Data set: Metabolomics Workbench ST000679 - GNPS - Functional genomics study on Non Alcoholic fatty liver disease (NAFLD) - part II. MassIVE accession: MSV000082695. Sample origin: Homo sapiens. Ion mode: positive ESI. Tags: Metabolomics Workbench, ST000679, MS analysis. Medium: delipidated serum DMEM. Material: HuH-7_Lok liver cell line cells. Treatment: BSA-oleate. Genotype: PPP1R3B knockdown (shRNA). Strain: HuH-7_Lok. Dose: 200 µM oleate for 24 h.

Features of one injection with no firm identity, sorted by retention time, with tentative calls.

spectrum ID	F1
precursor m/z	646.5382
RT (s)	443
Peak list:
171.114 = 19
201.167 = 19
203.177 = 28
269.229 = 48
287.236 = 77 "C20H31O+"
299.259 = 147 "C18H35O3+"
301.264 = 21
311.258 = 133 "C19H35O3+"
313.273 = 68 "C19H37O3+"
323.261 = 70 "C23H33N+•"
325.274 = 333 "C20H37O3+"
327.294 = 40 "C23H37N+•"
337.277 = 124 "C24H35N+•"
339.291 = 65 "C21H39O3+"
349.273 = 29 "C22H37O3+"
361.275 = 90 "C23H37O3+"
375.285 = 25
387.289 = 40 "C25H39O3+"
611.503 = 171 "C40H67O4+ (H2O + NH3 lost)"
628.592 = 28
629.512 = 287 "C40H69O5+ (NH3 lost)"
646.539 = 1000 "C40H72NO5+ (precursor)"
$$$$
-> Ion formula probably C40H72NO5+. Estimated probability 0.82.

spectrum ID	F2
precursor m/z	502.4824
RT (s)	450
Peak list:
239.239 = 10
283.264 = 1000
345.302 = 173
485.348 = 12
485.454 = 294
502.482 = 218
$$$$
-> Likely formula C30H60O4 ([M+NH4]+, ion C30H64NO4+). Some main peaks are unassigned, so the spectrum may be mixed.

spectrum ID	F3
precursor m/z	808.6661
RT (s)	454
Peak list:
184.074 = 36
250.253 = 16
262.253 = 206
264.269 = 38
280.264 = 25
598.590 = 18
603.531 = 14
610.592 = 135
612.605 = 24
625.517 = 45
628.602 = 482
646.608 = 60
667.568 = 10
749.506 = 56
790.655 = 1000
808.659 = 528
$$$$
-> Losses from the precursor: H2O to 790.655, C6H12O6 to 628.602. No confident formula. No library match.

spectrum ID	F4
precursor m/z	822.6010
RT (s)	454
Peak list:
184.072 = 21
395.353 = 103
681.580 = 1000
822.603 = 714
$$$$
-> The ion is C47H85NO8P+.

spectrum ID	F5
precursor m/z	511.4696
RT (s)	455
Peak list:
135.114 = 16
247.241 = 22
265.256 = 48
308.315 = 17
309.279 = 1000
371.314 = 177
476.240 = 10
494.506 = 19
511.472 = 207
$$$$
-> Ranked ion formulas (unconfirmed): C32H63O4+, score 0.42. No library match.

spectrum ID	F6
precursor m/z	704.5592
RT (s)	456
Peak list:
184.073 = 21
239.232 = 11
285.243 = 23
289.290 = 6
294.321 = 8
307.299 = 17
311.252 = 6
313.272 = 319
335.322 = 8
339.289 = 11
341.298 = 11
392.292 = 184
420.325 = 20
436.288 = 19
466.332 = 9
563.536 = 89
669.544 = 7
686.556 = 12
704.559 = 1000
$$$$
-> The ion is C39H79NO7P+.

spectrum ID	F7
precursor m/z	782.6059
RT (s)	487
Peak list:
184.075 = 8
205.195 = 10
271.244 = 21 "C20H31+"
289.253 = 5
322.347 = 16 "C22H44N+"
332.298 = 6
335.332 = 14 "C23H43O+"
363.290 = 303 "C23H39O3+"
420.325 = 228
486.300 = 29 "C25H45NO6P+"
494.369 = 7
599.504 = 12 "C39H67O4+"
641.586 = 128 "C43H77O3+"
723.498 = 21
764.598 = 17 "C45H83NO6P+ (H2O lost)"
782.605 = 1000 "C45H85NO7P+ (precursor)"
$$$$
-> Tentatively the lipid PE O-40:4 (C45H84NO7P, [M+H]+). Estimated probability 0.59.

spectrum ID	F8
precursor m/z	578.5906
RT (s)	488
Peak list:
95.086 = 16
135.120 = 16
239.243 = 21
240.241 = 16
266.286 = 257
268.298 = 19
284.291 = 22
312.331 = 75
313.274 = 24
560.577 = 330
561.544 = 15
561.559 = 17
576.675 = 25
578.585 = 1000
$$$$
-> Ranked ion formulas (unconfirmed): C38H76NO2+, score 0.85. If C38H76NO2+: peaks explained: 561.559 C38H73O2+, 560.577 C38H74NO+, 266.286 C18H36N+, 95.086 C7H11+. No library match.

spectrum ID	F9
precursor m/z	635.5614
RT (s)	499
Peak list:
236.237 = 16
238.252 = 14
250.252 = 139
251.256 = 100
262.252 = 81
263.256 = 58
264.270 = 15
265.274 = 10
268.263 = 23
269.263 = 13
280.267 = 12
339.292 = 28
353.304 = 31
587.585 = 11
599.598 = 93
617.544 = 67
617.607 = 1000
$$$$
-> The ion is C40H75O5+. This ion alone may not settle the call. Some main peaks are unassigned, so the spectrum may be mixed.

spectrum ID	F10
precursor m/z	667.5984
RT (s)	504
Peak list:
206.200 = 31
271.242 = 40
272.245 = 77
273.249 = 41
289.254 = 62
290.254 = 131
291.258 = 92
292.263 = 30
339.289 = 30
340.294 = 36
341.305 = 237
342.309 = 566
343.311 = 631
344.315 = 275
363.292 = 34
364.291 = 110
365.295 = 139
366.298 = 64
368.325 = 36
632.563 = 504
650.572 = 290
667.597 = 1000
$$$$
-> Losses from the precursor: NH3 to 650.572, H2O + NH3 to 632.563. No confident formula. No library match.

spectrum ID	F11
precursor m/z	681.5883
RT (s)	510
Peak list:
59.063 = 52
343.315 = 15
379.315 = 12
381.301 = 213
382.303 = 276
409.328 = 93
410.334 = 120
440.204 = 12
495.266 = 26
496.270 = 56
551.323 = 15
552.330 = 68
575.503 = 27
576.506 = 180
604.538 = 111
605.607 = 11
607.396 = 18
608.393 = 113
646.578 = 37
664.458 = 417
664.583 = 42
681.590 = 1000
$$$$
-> Ion formula probably C41H78NO6+. The selected precursor is its M+1 isotope peak.

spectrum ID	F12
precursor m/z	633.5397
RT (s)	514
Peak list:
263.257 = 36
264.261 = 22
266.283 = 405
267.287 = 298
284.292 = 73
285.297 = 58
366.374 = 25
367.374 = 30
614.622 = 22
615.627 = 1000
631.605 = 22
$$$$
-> The ion is C38H74NaO5+. This ion alone may not settle the call.

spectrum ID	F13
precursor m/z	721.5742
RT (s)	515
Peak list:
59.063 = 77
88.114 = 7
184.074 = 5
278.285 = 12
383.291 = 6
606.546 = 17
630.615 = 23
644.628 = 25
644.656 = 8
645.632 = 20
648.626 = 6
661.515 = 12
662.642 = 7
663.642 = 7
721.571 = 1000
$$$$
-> The ion is C45H78NaO5+. This ion alone may not settle the call.

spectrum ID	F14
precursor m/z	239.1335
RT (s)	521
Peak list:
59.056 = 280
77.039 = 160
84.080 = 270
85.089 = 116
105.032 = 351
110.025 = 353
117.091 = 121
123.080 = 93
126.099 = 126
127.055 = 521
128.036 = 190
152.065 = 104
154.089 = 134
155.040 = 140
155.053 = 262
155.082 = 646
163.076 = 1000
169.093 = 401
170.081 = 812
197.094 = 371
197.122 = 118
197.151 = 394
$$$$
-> By mass alone: 84.080 C5H10N+, 77.039 C6H5+. No confident formula. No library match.

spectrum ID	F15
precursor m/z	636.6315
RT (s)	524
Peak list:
236.237 = 27
238.252 = 27
250.253 = 297 "C17H32N+"
252.270 = 10
264.269 = 118 "C18H34N+"
268.265 = 46 "C17H34NO+"
282.279 = 16
368.388 = 11
588.611 = 30
600.608 = 123 "C41H78NO+ (2 H2O lost)"
618.619 = 1000 "C41H80NO2+ (H2O lost)"
636.630 = 267 "C41H82NO3+ (precursor)"
$$$$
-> Tentatively the lipid Cer 41:1;O2 (C41H81NO3, [M+H]+). Estimated probability 0.54.

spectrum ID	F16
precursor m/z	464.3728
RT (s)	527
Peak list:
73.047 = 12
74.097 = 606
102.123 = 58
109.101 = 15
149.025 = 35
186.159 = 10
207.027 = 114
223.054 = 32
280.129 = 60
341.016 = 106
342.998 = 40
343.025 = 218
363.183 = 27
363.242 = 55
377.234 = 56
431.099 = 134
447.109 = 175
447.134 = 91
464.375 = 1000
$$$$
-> Ion formula probably C28H50NO4+. This scan alone may not settle the call.

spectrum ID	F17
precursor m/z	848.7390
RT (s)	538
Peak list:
533.465 = 22
535.481 = 19
547.471 = 104 "C35H63O4+"
548.478 = 27 "C35H64O4+•"
549.462 = 204
559.475 = 18 "C36H63O4+"
561.487 = 44 "C36H65O4+"
563.496 = 67
573.492 = 32
575.501 = 160 "C37H67O4+"
576.501 = 31 "C36H66NO4+"
577.482 = 204 "C36H65O5+"
579.486 = 14
587.500 = 18
601.512 = 24
603.529 = 43
605.510 = 29
813.698 = 136 "C52H93O6+ (H2O + NH3 lost)"
830.730 = 21
831.674 = 13
831.723 = 35
848.740 = 1000 "C52H98NO7+ (precursor)"
$$$$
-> Ion formula probably C52H98NO7+. Estimated probability 0.77.

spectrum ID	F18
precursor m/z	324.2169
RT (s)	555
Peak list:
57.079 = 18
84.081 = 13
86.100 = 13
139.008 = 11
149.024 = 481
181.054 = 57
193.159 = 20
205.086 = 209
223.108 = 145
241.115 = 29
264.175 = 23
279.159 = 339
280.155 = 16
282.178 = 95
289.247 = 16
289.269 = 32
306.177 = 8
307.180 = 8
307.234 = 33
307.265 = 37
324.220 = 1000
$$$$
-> Losses from the precursor: C2H7N to 279.159. Ranked ion formulas (unconfirmed): C18H30NO4+, score 0.39. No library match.

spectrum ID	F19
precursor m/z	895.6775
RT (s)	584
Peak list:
549.489 = 77
550.492 = 131
552.508 = 27
575.501 = 187
576.506 = 342
577.518 = 300
578.522 = 607
579.529 = 123
580.533 = 151
593.507 = 39
594.519 = 84
595.522 = 102
596.525 = 87
603.537 = 87 "C39H71O4+"
604.536 = 178
605.550 = 439
606.554 = 1000
620.531 = 37
621.538 = 91
622.542 = 95
860.779 = 325
878.785 = 365
$$$$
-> Ion formula probably C57H92NaO6+.

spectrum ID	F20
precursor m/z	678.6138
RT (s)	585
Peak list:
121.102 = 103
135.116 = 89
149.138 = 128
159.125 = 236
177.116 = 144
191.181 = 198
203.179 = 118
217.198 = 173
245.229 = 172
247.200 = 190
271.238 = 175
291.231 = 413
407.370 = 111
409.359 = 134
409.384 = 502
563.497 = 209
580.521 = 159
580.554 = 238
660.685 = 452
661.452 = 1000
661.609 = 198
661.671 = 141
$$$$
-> By mass alone: 121.102 C9H13+. No confident formula. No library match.

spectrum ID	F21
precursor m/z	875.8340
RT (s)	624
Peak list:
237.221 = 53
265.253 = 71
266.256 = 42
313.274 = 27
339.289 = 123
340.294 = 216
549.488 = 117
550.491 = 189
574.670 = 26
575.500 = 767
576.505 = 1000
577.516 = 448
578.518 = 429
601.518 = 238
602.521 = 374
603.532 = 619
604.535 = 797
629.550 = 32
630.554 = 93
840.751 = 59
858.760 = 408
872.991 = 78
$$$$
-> Ion formula probably C57H109O5+. The selected precursor is its M+2 isotope peak.

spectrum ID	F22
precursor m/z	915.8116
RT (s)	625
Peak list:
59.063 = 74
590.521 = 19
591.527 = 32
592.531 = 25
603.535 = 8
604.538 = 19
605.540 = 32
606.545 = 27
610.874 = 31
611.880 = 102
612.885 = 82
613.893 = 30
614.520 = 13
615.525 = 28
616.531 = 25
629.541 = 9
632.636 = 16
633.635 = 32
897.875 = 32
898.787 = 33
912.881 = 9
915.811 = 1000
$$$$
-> Ion formula probably C57H107N2O6+. This ion alone may not settle the call.
